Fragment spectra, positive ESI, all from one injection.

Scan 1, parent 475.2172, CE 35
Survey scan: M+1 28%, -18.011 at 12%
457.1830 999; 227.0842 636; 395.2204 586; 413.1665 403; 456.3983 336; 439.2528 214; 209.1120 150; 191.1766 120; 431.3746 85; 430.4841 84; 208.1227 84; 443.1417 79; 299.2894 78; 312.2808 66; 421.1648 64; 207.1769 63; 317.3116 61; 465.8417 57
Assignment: No confident match or formula. Retention time: 43.3 min.

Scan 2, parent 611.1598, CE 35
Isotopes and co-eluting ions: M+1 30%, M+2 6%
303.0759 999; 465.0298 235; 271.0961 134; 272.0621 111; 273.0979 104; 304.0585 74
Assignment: Best ion formula, uncertain: C27H31O16+. A better scan would help confirm this. Much of the strong signal is not assigned to this ion. Retention time: 42.1 min.

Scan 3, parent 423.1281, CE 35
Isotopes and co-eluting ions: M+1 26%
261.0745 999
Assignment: Neutral losses: C6H10O5 to 261.0745. Formula candidates: C22H20FN4O2S+ (score 0.41, explains 82%). Retention time: 43.8 min.

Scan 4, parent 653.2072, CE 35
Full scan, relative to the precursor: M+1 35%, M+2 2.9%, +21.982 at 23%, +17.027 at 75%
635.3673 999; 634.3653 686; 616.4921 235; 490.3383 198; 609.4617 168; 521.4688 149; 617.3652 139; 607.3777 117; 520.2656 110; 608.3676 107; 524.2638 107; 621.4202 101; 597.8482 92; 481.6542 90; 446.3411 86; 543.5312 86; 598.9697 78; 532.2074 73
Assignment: Best ion formula, uncertain: C30H37O16+. A better scan would help confirm this. Much of the strong signal is not assigned to this ion. Retention time: 41.8 min.

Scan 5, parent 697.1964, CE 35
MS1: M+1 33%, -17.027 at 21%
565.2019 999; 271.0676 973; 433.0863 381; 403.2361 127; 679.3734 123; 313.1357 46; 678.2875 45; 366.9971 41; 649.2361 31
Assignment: Formula candidates: C25H38N4O17P+ (score 0.10, explains 64%). Retention time: 43.2 min.

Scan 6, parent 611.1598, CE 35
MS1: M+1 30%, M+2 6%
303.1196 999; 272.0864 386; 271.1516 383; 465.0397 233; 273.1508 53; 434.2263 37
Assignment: Best ion formula, uncertain: C27H31O16+. A better scan would help confirm this. Retention time: 42.1 min.

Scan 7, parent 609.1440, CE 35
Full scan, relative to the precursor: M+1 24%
303.0442 999; 272.0834 795 [C19H12O2+•]; 271.0841 682; 464.9811 242; 273.1747 77; 434.1443 66; 433.2214 32
Assignment: Best ion formula, uncertain: C27H29O16+. A better scan would help confirm this. Confidence 0.83. Retention time: 42.1 min.

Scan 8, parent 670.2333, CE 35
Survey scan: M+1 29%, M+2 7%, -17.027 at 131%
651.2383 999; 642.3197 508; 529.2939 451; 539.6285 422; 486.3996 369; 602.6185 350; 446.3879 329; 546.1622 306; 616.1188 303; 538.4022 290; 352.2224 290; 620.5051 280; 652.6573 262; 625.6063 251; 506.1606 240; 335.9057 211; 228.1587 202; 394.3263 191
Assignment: Best ion formula, uncertain: C30H40NO16+. This ion alone may not settle the call. Much of the strong signal is not assigned to this ion. Retention time: 41.8 min.

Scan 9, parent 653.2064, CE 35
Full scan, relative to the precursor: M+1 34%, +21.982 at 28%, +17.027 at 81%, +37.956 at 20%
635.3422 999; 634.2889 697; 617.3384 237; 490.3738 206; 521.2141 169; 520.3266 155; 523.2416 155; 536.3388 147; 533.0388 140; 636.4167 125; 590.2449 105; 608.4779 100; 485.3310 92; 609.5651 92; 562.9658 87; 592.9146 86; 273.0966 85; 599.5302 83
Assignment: Best ion formula, uncertain: C30H37O16+. Much of the strong signal is not assigned to this ion. Retention time: 41.7 min.

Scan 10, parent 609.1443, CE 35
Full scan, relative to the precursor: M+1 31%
271.0973 999 [C16H15O4+]; 433.1675 68; 393.0292 31
Assignment: Best ion formula, uncertain: C27H29O16+. A better scan would help confirm this. Confidence 0.83. Retention time: 42.0 min.
Structure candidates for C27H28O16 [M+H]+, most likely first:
  O=C(O)C1OC(Oc2cc3oc(-c4ccccc4)cc(=O)c3c(O)c2OC2OC(CO)C(O)C(O)C2O)C(O)C(O)C1O 0.13
  Apigenin 7-glucuronosyl-glucoside, O=C(O)C1OC(OCC2OC(Oc3cc(O)c4c(=O)cc(-c5ccc(O)cc5)oc4c3)C(O)C(O)C2O)C(O)C(O)C1O 0.07
  O=C(OC1OC(CO)C(O)C(O)C1O)C1OC(Oc2cc(O)c3c(=O)cc(-c4ccc(O)cc4)oc3c2)C(O)C(O)C1O 0.03
  other 0.77

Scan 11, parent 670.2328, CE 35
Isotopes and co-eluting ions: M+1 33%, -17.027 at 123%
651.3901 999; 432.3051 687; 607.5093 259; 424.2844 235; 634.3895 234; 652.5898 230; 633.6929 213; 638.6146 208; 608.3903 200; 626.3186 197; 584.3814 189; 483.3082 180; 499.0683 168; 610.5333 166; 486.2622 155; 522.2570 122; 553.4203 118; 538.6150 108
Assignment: Best ion formula, uncertain: C30H40NO16+. This ion alone may not settle the call. Much of the strong signal is not assigned to this ion. Retention time: 41.7 min.

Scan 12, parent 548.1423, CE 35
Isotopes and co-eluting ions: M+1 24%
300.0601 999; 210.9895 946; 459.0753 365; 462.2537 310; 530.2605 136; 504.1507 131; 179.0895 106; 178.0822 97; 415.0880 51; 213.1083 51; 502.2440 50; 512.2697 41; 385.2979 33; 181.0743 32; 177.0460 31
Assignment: No annotation. Retention time: 41.4 min.

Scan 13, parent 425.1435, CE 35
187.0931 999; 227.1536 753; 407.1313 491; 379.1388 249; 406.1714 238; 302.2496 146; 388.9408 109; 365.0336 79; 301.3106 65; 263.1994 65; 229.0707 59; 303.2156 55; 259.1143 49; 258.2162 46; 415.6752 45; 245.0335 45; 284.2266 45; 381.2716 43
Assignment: Formula candidates: C19H22N4NaO6+ (score 0.13, explains 52%). The spectrum may be mixed. Retention time: 41.7 min.

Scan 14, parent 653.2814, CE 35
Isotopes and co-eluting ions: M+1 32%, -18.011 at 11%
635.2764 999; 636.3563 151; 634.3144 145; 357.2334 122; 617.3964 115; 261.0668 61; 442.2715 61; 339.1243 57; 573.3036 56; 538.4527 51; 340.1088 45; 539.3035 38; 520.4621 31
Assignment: Formula candidates: C39H42FN2O4S+ (score 0.23, explains 60%). Retention time: 42.2 min.

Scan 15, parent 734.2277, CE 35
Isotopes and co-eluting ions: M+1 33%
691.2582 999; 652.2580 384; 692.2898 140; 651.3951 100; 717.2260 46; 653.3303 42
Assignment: Formula candidates: C26H46N3O17P2+ (score 0.12, explains 67%). Retention time: 43.6 min.

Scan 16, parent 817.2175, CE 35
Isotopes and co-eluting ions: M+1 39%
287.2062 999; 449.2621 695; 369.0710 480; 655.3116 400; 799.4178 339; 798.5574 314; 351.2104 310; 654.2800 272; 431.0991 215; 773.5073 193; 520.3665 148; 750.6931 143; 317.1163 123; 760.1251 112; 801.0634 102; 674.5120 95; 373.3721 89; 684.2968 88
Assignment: Best ion formula, uncertain: C38H41O20+. Much of the strong signal is not assigned to this ion. Retention time: 44.4 min.

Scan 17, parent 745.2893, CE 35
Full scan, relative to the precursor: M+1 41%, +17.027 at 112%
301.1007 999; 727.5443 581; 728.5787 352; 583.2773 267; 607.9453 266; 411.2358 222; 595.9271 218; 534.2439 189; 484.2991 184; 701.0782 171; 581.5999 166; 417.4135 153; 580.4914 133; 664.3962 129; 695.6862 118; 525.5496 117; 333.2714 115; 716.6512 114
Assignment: Best ion formula, uncertain: C34H49O18+. Much of the strong signal is not assigned to this ion. Retention time: 41.9 min.

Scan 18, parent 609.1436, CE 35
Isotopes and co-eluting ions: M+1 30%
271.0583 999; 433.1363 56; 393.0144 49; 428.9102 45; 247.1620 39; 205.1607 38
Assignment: Best ion formula, uncertain: C27H29O16+. A better scan would help confirm this. Retention time: 42.0 min.

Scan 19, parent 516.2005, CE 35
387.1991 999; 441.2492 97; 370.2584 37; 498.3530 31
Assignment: Formula candidates: C30H30NO7+ (score 0.26, explains 55%). The spectrum may be mixed. Retention time: 43.7 min.

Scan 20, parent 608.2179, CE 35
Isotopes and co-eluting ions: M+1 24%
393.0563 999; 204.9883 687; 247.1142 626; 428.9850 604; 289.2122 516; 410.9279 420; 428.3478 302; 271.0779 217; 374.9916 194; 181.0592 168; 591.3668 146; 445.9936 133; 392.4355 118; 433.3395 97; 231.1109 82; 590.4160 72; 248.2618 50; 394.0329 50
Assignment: Formula candidates: C33H33F3N3O3S+ (score 0.29, explains 59%). Retention time: 42.8 min.

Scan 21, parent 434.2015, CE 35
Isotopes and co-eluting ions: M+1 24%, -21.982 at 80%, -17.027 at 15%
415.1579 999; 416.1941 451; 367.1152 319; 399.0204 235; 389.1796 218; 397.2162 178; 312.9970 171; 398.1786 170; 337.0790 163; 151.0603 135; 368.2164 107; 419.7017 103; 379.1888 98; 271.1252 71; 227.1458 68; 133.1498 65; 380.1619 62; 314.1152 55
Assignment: Neutral losses: CH3NO to 389.1796. Small ions: 151.0603 C5H11O5+. Retention time: 43.4 min.

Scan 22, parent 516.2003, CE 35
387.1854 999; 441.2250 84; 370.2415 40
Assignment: Formula candidates: C22H34N3O9S+ (score 0.09, explains 75%). The spectrum may be mixed. Retention time: 43.8 min.

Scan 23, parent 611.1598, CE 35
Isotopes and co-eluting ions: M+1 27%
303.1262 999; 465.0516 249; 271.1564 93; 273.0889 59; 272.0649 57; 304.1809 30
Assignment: Best ion formula, uncertain: C27H31O16+. A better scan would help confirm this. Retention time: 42.1 min.

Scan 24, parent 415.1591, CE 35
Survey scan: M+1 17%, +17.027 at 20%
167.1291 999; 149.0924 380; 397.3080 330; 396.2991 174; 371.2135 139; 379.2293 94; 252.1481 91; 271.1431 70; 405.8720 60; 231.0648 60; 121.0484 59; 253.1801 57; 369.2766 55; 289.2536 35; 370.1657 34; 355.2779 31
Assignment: Small ions: 167.1291 C8H15N4+, 149.0924 C5H13N2O3+. Retention time: 43.2 min.

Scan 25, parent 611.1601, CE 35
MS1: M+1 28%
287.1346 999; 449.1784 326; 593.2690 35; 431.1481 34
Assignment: Best ion formula, uncertain: C27H31O16+. A better scan would help confirm this. Retention time: 41.4 min.

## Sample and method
Listed for the study as a whole: Petroselinum crispum, blank sample
Acquired on: LTQ-FT (Thermo Fisher Scientific)
Sample: tissue: shoot; cultivar: Paramount; treatment: cultivation shelf grown; organism: Petroselinum crispum
Data set: LC-MS analysis of parsley
